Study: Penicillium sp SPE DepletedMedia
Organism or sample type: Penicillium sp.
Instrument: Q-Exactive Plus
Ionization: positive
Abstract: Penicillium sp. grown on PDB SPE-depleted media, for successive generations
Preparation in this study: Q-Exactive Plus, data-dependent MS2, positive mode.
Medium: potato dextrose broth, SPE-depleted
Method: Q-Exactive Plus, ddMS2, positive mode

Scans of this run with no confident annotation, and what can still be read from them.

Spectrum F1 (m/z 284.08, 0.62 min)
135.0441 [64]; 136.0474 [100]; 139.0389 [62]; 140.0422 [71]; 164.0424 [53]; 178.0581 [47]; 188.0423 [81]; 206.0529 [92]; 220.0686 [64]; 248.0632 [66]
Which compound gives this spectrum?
Formula: undetermined. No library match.

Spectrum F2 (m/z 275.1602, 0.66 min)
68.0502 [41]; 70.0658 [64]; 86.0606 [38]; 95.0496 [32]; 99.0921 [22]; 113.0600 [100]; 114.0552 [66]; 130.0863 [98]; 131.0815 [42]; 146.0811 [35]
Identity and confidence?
Fragments with one fitting formula: 130.0863 C6H12NO2+, 114.0552 C5H8NO2+, 113.0600 C6H9O2+, 99.0921 C5H11N2+, 95.0496 C6H7O+, 86.0606 C4H8NO+, 70.0658 C4H8N+, 68.0502 C4H6N+. Possible markers: 70.0658 (proline immonium). Formula: undetermined. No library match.

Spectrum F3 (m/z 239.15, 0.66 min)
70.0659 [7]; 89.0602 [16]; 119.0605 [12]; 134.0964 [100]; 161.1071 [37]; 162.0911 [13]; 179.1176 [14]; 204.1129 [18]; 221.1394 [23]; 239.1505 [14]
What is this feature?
Fragments with one fitting formula: 119.0605 C7H7N2+, 89.0602 C4H9O2+. Possible markers: 89.0602 (polyethylene glycol unit). Formula: undetermined. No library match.

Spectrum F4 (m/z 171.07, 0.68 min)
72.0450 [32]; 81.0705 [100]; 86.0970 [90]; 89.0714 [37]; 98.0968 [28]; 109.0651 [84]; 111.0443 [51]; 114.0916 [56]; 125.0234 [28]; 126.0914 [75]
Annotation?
Fragments with one fitting formula: 126.0914 C7H12NO+, 109.0651 C7H9O+, 98.0968 C6H12N+, 81.0705 C6H9+. Formula: undetermined. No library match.

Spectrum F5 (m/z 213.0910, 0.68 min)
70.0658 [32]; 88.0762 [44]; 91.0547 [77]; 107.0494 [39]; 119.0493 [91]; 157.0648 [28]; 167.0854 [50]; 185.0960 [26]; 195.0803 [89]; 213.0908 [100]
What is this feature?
Fragments with one fitting formula: 119.0493 C8H7O+, 107.0494 C7H7O+, 91.0547 C7H7+, 88.0762 C4H10NO+, 70.0658 C4H8N+. Possible markers: 91.0547 (benzyl or tropylium), 70.0658 (proline immonium). Formula: undetermined. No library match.

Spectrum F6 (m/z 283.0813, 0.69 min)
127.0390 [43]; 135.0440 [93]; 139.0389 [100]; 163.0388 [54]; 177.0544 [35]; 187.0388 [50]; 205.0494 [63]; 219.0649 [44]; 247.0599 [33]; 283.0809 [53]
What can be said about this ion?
Fragments with one fitting formula: 127.0390 C6H7O3+. Formula: undetermined. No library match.

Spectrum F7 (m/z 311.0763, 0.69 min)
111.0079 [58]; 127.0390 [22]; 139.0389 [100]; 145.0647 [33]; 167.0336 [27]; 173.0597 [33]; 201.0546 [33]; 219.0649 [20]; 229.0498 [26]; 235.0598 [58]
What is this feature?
Fragments with one fitting formula: 127.0390 C6H7O3+, 111.0079 C5H3O3+. Formula: undetermined. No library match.

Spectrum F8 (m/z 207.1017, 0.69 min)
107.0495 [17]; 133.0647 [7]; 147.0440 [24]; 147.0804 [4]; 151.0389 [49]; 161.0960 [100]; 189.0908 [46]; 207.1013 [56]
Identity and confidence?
Fragments with one fitting formula: 107.0495 C7H7O+. Formula: undetermined. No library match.

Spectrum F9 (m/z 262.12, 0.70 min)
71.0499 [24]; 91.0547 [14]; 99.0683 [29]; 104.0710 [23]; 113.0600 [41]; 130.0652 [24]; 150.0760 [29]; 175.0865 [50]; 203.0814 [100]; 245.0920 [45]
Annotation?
Fragments with one fitting formula: 130.0652 C9H8N+, 113.0600 C6H9O2+, 104.0710 C4H10NO2+, 91.0547 C7H7+, 71.0499 C4H7O+. Possible markers: 130.0652 (indole methylene). Formula: undetermined. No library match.

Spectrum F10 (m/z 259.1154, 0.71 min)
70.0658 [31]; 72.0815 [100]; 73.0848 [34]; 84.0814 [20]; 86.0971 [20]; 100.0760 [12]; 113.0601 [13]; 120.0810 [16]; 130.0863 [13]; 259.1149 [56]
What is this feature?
Fragments with one fitting formula: 130.0863 C6H12NO2+, 120.0810 C8H10N+, 100.0760 C5H10NO+, 86.0971 C5H12N+, 84.0814 C5H10N+, 72.0815 C4H10N+, 70.0658 C4H8N+. Possible markers: 120.0810 (phenylalanine immonium), 86.0971 (leucine or isoleucine immonium), 84.0814 (lysine or pipecolate immonium). Formula: undetermined. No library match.

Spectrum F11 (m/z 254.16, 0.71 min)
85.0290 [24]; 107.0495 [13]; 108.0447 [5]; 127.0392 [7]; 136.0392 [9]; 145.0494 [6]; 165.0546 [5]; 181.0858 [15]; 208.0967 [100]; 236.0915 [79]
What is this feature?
Formula: undetermined. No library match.

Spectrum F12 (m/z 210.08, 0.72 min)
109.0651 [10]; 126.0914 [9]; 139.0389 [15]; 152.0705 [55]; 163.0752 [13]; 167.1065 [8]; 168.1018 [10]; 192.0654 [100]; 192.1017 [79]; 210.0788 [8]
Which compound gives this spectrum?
Formula: undetermined. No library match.

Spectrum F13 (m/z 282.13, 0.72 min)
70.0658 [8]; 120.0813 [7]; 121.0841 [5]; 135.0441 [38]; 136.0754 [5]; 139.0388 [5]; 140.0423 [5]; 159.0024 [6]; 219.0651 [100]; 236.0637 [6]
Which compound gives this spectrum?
Fragments with one fitting formula: 120.0813 C8H10N+, 70.0658 C4H8N+. Formula: undetermined. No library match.

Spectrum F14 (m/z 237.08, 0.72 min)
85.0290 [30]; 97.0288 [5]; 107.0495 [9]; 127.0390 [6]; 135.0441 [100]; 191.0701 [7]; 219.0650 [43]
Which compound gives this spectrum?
Fragments with one fitting formula: 107.0495 C7H7O+, 85.0290 C4H5O2+. Formula: undetermined. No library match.

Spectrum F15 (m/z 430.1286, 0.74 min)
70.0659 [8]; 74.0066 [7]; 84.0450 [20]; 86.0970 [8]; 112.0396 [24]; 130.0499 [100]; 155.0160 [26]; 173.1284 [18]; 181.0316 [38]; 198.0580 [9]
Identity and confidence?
Fragments with one fitting formula: 130.0499 C5H8NO3+, 112.0396 C5H6NO2+, 86.0970 C5H12N+, 84.0450 C4H6NO+, 70.0659 C4H8N+. Possible markers: 84.0450 (glutamate or glutamine fragment). Formula: undetermined. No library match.

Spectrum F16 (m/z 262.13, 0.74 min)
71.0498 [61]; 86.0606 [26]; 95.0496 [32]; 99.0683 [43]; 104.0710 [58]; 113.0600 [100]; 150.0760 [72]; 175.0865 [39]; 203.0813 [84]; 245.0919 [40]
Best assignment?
Fragments with one fitting formula: 113.0600 C6H9O2+, 104.0710 C4H10NO2+, 95.0496 C6H7O+, 86.0606 C4H8NO+, 71.0498 C4H7O+. Formula: undetermined. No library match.

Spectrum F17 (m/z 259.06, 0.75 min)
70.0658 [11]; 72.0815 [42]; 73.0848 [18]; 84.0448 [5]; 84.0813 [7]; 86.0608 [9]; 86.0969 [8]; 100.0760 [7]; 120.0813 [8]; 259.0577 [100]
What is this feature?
Fragments with one fitting formula: 100.0760 C5H10NO+, 86.0608 C4H8NO+, 84.0813 C5H10N+, 84.0448 C4H6NO+, 72.0815 C4H10N+, 70.0658 C4H8N+. Possible markers: 84.0813 (lysine or pipecolate immonium), 70.0658 (proline immonium). Formula: undetermined. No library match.

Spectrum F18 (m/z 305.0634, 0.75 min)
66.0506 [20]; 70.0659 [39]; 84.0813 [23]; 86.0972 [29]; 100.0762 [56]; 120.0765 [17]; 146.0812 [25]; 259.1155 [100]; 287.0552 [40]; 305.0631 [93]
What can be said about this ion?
Fragments with one fitting formula: 100.0762 C5H10NO+, 86.0972 C5H12N+, 84.0813 C5H10N+. Possible markers: 86.0972 (leucine or isoleucine immonium), 84.0813 (lysine or pipecolate immonium). Formula: undetermined. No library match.

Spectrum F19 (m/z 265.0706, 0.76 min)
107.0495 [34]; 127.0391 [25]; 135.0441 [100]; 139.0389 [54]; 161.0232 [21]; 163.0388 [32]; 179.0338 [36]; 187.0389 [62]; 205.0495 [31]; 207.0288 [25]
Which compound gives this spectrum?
Fragments with one fitting formula: 127.0391 C6H7O3+, 107.0495 C7H7O+. Formula: undetermined. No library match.

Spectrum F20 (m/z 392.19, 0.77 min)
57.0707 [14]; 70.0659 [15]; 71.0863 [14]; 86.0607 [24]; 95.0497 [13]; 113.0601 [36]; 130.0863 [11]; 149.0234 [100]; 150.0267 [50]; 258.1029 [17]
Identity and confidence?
Fragments with one fitting formula: 149.0234 C8H5O3+, 130.0863 C6H12NO2+, 113.0601 C6H9O2+, 95.0497 C6H7O+, 86.0607 C4H8NO+. Possible markers: 149.0234 (phthalate). Formula: undetermined. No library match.

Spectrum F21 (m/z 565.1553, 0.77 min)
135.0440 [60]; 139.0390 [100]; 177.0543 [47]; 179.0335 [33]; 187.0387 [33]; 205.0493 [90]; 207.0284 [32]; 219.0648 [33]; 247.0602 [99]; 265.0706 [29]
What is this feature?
Formula: undetermined. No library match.

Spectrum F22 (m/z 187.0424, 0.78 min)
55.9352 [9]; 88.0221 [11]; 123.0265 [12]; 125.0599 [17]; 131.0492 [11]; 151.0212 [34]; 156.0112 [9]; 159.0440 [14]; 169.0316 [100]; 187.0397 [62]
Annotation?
Fragments with one fitting formula: 125.0599 C7H9O2+. Formula: undetermined. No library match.

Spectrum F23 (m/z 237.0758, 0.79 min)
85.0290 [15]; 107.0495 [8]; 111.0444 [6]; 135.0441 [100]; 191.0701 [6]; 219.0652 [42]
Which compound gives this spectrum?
Fragments with one fitting formula: 111.0444 C6H7O2+, 107.0495 C7H7O+, 85.0290 C4H5O2+. Formula: undetermined. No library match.

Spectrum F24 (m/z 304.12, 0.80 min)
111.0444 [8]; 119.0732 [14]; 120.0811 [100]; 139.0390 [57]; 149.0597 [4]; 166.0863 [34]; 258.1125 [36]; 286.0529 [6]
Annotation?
Fragments with one fitting formula: 139.0390 C7H7O3+, 120.0811 C8H10N+, 111.0444 C6H7O2+. Possible markers: 120.0811 (phenylalanine immonium). Formula: undetermined. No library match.

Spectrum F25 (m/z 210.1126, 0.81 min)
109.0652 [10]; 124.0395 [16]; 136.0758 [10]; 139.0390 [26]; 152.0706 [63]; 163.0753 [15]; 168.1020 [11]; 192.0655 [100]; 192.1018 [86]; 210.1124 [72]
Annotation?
Fragments with one fitting formula: 139.0390 C7H7O3+, 136.0758 C8H10NO+, 124.0395 C6H6NO2+, 109.0652 C7H9O+. Formula: undetermined. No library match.

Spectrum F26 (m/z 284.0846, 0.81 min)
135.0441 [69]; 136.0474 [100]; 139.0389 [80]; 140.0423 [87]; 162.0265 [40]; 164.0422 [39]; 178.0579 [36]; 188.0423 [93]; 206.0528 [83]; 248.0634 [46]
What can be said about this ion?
The ion is C13H15O7+. The selected precursor is its M+1 isotope peak.

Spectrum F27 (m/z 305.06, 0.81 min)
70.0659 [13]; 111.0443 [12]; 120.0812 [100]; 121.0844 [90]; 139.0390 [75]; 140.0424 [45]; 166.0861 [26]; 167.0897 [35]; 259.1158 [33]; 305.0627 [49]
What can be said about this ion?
Fragments with one fitting formula: 120.0812 C8H10N+, 111.0443 C6H7O2+. Possible markers: 120.0812 (phenylalanine immonium). Formula: undetermined. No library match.

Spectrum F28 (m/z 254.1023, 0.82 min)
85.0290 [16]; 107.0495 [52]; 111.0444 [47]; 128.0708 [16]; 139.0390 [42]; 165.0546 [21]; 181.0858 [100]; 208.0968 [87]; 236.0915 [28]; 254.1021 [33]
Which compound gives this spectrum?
Fragments with one fitting formula: 128.0708 C6H10NO2+, 111.0444 C6H7O2+, 107.0495 C7H7O+, 85.0290 C4H5O2+. Formula: undetermined. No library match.

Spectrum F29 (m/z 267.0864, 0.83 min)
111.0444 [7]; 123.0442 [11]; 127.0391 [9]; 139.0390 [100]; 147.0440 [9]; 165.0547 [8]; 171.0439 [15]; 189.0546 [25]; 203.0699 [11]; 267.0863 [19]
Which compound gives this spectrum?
Fragments with one fitting formula: 127.0391 C6H7O3+, 123.0442 C7H7O2+, 111.0444 C6H7O2+. Formula: undetermined. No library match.

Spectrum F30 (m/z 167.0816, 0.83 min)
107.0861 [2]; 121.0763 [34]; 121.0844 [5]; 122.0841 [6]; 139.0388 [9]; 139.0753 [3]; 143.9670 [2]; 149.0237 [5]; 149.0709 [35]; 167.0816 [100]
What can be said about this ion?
Fragments with one fitting formula: 121.0763 C7H9N2+. Formula: undetermined. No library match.

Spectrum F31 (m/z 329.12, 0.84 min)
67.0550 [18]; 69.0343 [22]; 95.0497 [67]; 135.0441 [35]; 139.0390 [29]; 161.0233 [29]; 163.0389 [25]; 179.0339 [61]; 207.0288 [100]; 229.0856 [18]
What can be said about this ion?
Reads as metal adduct ion.

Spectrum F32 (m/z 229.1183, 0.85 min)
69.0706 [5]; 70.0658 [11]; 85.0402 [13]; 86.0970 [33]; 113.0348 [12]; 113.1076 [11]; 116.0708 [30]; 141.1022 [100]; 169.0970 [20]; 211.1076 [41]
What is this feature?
Fragments with one fitting formula: 116.0708 C5H10NO2+, 113.1076 C6H13N2+, 113.0348 C4H5N2O2+, 86.0970 C5H12N+, 85.0402 C3H5N2O+, 70.0658 C4H8N+. Possible markers: 86.0970 (leucine or isoleucine immonium). Formula: undetermined. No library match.

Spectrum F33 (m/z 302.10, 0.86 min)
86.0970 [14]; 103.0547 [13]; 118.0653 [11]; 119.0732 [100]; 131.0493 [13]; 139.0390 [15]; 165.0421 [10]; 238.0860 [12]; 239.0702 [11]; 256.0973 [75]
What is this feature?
Fragments with one fitting formula: 139.0390 C7H7O3+, 131.0493 C9H7O+, 118.0653 C8H8N+, 103.0547 C8H7+, 86.0970 C5H12N+. Formula: undetermined. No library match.

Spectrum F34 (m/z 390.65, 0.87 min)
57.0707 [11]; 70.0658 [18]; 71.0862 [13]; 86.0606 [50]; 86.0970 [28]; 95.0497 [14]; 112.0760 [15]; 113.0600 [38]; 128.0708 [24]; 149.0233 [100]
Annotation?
Fragments with one fitting formula: 128.0708 C6H10NO2+, 113.0600 C6H9O2+, 112.0760 C6H10NO+, 95.0497 C6H7O+, 86.0970 C5H12N+, 86.0606 C4H8NO+, 71.0862 C5H11+, 70.0658 C4H8N+. Possible markers: 86.0970 (leucine or isoleucine immonium), 70.0658 (proline immonium). Formula: undetermined. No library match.
